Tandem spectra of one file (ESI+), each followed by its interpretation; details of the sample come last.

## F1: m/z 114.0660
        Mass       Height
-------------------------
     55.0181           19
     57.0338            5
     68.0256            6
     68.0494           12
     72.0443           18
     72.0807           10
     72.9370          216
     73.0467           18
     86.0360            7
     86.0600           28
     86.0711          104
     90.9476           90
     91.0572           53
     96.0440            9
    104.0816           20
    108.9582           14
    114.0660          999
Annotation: The ion is C4H8N3O+. May be an in-source fragment. RT 7.1 min.

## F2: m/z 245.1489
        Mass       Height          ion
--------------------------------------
     86.0599           34
     86.0963          470    C5H12N+
    132.0654          999  C5H10NO3+
    245.1492          172  precursor
Annotation: Likely CC(C)CC(N)C(=O)N1CC(O)CC1C(=O)O or a close isomer (C11H20N2O4, [M+H]+). Confidence 0.70. RT 7.2 min.
Ranked candidates for C11H20N2O4 [M+H]+: CC(C)CC(N)C(=O)N1CC(O)CC1C(=O)O 0.70; isoleucyl-hydroxyproline, CCC(C)C(N)C(=O)N1CC(O)CC1C(=O)O 0.13; none of these 0.17

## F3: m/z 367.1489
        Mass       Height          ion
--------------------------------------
    110.0711           85
    144.0805          395   C10H10N+
    156.0797          250   C11H10N+
    184.0749          137  C12H10NO+
    188.0702          294 C11H10NO2+
    191.0804          606 C10H11N2O2+
    202.0858          273 C12H12NO2+
    205.0965          188 C11H13N2O2+
    229.0967          631 C13H13N2O2+
    230.0806          999 C13H12NO3+
    247.1071          780 C13H15N2O3+
    254.0800          126 C15H12NO3+
    258.1120          231 C15H16NO3+
    276.1219          165 C15H18NO4+ (C2H5NO3 lost)
    284.0907          127 C16H14NO4+ (CH9NO3 lost)
    296.0901          100 C17H14NO4+ (H9NO3 lost)
    314.1015          193 C17H16NO5+ (2 H2O + NH3 lost)
    331.1284          150 C17H19N2O5+ (2 H2O lost)
    332.1121          391 C17H18NO6+ (H2O + NH3 lost)
    349.1371          133
    350.1227          264 C17H20NO7+ (NH3 lost)
    367.1492          510  precursor
Annotation: Likely 1-beta-D-Glucopyranosyl-L-tryptophan, NC(Cc1cn(C2OC(CO)C(O)C(O)C2O)c2ccccc12)C(=O)O or a close isomer (C17H22N2O7, [M+H]+). Confidence 0.73. RT 7.3 min.
Ranked candidates for C17H22N2O7 [M+H]+: Tryptophan 2-C-mannoside, NC(Cc1c(C2OC(CO)C(O)C(O)C2O)[nH]c2ccccc12)C(=O)O 0.30; O=C(O)C1Cc2c([nH]c3ccccc23)C(C(O)C(O)C(O)C(O)CO)N1 0.12; 1-beta-D-Glucopyranosyl-L-tryptophan, NC(Cc1cn(C2OC(CO)C(O)C(O)C2O)c2ccccc12)C(=O)O 0.10; none of these 0.48

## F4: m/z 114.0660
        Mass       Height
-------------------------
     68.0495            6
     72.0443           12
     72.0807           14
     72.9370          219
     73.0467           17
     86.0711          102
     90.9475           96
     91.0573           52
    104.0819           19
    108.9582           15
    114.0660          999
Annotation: Ion formula probably C4H8N3O+. This spectrum alone may not be enough to confirm it. RT 7.3 min.

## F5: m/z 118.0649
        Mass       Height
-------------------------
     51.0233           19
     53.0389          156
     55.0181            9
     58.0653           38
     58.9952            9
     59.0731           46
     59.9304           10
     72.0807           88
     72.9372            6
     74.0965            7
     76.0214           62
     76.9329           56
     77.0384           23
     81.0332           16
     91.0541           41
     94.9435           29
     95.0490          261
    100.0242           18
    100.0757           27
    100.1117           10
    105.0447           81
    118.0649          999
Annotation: The ion is C8H8N+. RT 7.3 min.

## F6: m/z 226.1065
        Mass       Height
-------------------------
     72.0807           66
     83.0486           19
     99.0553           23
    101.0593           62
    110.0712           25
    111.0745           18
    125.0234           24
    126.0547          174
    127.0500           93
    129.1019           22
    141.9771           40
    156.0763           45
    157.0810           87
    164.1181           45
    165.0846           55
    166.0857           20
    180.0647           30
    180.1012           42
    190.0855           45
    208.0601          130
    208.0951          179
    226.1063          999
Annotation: Likely formula C11H15NO4 ([M+H]+, ion C11H16NO4+). RT 7.3 min.

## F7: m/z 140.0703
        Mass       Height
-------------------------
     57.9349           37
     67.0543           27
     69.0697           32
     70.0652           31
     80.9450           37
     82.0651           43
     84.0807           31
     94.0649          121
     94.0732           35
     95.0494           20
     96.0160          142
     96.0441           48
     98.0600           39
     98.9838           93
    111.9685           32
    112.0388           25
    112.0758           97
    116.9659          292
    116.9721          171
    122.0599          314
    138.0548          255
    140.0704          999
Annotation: The ion is C7H10NO2+. RT 7.4 min.

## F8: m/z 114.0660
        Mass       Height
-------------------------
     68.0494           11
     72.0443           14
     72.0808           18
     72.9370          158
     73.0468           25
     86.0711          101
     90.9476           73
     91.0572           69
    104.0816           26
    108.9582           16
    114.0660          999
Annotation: Ion formula probably C4H8N3O+. May be an in-source fragment. RT 7.4 min.

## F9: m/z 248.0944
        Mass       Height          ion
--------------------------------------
     76.0215           57    C2H6NS+
     77.0055           40    C2H5OS+
     84.0442          124    C4H6NO+
     88.0391          263   C3H6NO2+
     92.0162           31
    130.0497          999   C5H8NO3+
    135.0800           59    C9H11O+
    150.0910           57 C9H12NO+ (CH6O3S lost)
    159.0584           51
    160.0615           55
    162.0218           90 C5H8NO3S+ (C5H10O lost)
    166.1222           33
    168.0655          141 C8H10NO3+ (C2H8OS lost)
    184.0963           39
    188.0708           87
    189.0583           41 C8H13O3S+ (C2H5NO lost)
    202.0708           80
    202.1071           62 C9H16NO4+ (CH2S lost)
    206.0664           73
    230.0469           50
    231.0763           73
    248.0912          237
Annotation: Likely formula C10H17NO4S ([M+H]+, ion C10H18NO4S+). Likely class: Carboxylic acids and derivatives. Confidence 0.77. RT 7.4 min.

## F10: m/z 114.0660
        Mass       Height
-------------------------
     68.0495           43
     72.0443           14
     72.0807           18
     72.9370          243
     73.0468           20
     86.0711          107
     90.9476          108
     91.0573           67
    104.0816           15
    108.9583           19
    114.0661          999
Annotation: Ion formula probably C4H8N3O+. This spectrum alone may not be enough to confirm it. RT 7.6 min.

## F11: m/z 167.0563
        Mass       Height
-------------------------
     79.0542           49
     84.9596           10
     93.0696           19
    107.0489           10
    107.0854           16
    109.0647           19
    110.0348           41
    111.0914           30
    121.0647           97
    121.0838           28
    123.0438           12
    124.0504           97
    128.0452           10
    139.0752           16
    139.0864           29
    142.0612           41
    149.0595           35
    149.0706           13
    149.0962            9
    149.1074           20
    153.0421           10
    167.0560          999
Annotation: Likely formula C6H6N4O2 ([M+H]+, ion C6H7N4O2+). RT 7.6 min.

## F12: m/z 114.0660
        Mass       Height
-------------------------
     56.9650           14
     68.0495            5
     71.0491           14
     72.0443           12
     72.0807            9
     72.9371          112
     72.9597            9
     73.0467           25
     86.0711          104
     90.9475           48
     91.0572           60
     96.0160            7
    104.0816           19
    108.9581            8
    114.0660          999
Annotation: Ion formula probably C4H8N3O+. This spectrum alone may not be enough to confirm it. RT 7.7 min.

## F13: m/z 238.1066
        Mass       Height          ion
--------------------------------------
    192.1015          999 C11H14NO2+ (CH2O2 lost)
    220.0964          466 C12H14NO3+ (H2O lost)
    238.1067          734  precursor
Annotation: Likely formula C12H15NO4 ([M+H]+, ion C12H16NO4+). Confidence 0.90. RT 7.7 min.
Ranked candidates for C12H15NO4 [M+H]+: Salsoline-1-carboxylate, COc1cc2c(cc1O)CCNC2(C)C(=O)O 0.07; CC(C(=O)O)N1C(=O)C2C3CCC(C3)C2C1=O 0.04; none of these 0.89

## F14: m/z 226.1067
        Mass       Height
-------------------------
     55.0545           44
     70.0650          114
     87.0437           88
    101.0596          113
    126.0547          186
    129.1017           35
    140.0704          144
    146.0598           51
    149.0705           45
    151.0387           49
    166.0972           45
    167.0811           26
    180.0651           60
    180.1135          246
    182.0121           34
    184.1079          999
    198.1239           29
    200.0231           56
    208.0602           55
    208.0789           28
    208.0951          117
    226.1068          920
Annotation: The ion is C11H16NO4+. This scan alone may not settle the call. RT 7.7 min.

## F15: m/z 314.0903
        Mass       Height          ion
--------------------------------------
     61.0108          162     C2H5S+
     75.0263           37
     97.0282           86    C5H5O2+
    138.0547           60   C7H8NO2+
    145.0316          155   C6H9O2S+
    152.0565          999   C5H6N5O+
    163.0419          121  C6H11O3S+
    211.0536           21
    314.0915          212  precursor
Annotation: Tentatively CSCC1OC(n2cnc3c(=O)[nH]c(N)nc32)C(O)C1O (C11H15N5O4S, [M+H]+). Likely class: 5'-deoxyribonucleosides. Confidence 0.50. RT 7.7 min.
Ranked candidates for C11H15N5O4S [M+H]+: CSCC1OC(n2cnc3c(=O)[nH]c(N)nc32)C(O)C1O 0.50; CSCC1OC(n2c(=O)[nH]c3c(N)ncnc32)C(O)C1O 0.04; none of these 0.46

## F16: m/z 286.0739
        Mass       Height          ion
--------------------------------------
     70.0650          106     C4H8N+
     72.0807           87    C4H10N+
     85.0281          142    C4H5O2+
     92.0788           66
    100.0391           68   C4H6NO2+
    101.0233           81    C4H5O3+
    105.0695           79      C8H9+
    107.0491          843     C7H7O+
    121.0647          130     C8H9O+
    121.0758          127
    123.0914           69
    138.0916           87   C8H12NO+
    150.0902           71   C9H12NO+
    156.1014          229  C8H14NO2+
    162.0216          999  C5H8NO3S+
    168.1019          550  C9H14NO2+
    173.0916          100
    183.1120          297
    204.0641           86
    211.1066           80
    268.1130          111
    286.0729           75  precursor
Annotation: Ion formula probably C12H16NO5S+. Confidence 0.51. RT 7.8 min.

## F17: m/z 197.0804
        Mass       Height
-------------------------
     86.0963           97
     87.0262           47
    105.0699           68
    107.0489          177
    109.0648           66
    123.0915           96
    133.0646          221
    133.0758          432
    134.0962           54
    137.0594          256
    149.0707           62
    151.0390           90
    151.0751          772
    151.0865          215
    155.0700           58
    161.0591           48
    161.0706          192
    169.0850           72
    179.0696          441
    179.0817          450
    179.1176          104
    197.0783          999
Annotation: Precursor loses H2O to 179.0696, CH2O2 to 151.0751, C2H4O2 to 137.0594, CH2O2 + H2O to 133.0646. Fragments with one fitting formula: 155.0700 C8H11O3+, 151.0865 C8H11N2O+, 134.0962 C9H12N+, 133.0758 C8H9N2+, 123.0915 C7H11N2+, 109.0648 C7H9O+, 107.0489 C7H7O+, 105.0699 C8H9+. No confident formula. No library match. RT 7.8 min.

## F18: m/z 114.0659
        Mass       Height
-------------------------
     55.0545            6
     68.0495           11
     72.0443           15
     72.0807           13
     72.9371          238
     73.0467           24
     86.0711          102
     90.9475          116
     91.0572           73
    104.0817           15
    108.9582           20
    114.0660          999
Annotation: Ion formula probably C4H8N3O+. This spectrum alone may not be enough to confirm it. RT 7.8 min.

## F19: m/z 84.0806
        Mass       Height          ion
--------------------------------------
     56.0498          999 C3H6N+ (C2H4 lost)
     68.8873          170
     84.0807          987  precursor
Annotation: The ion is C5H10N+. This scan alone may not settle the call. Confidence 0.98. RT 7.8 min.
Ranked candidates for C5H9N [M+H]+: Pentanenitrile, CCCCC#N 0.12; 2-Methylbutyronitrile, CCC(C)C#N 0.05; none of these 0.83

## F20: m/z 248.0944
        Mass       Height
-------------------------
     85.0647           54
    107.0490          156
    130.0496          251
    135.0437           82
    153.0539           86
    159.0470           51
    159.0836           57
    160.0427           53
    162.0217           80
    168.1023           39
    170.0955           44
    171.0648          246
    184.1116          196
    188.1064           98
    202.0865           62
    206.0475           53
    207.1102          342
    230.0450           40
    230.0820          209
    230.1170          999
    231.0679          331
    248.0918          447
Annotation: The ion is C10H18NO4S+. This scan alone may not settle the call. RT 7.8 min.

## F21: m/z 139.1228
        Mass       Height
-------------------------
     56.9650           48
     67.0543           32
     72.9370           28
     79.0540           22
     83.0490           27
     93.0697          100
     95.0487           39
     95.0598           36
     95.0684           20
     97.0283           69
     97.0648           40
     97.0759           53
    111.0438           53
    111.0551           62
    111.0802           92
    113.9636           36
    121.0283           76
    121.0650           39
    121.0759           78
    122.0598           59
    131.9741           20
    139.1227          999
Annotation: Ion formula probably C8H15N2+. RT 7.9 min.

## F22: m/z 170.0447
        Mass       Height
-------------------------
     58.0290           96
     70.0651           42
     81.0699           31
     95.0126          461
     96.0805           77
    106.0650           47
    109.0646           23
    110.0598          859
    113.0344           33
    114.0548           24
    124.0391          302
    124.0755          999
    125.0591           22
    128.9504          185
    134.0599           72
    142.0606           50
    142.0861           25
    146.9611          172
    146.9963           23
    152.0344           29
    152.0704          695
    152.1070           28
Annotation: Likely formula C7H7NO4 ([M+H]+, ion C7H8NO4+). RT 7.9 min.

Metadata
Species: Homo sapiens
Preparation in this study: UHPLC-MS/MS on Vanquish with Q-Exactive Orbitrap, positive polarity, data-dependent MS2 with different intensity/exclusion settings (IE0, IE1, IE2); pooled reference materials.
Sample: method: LC-MS/MS positive, data-dependent MS2 setting IE2; material: urine; treatment: smokers
Project: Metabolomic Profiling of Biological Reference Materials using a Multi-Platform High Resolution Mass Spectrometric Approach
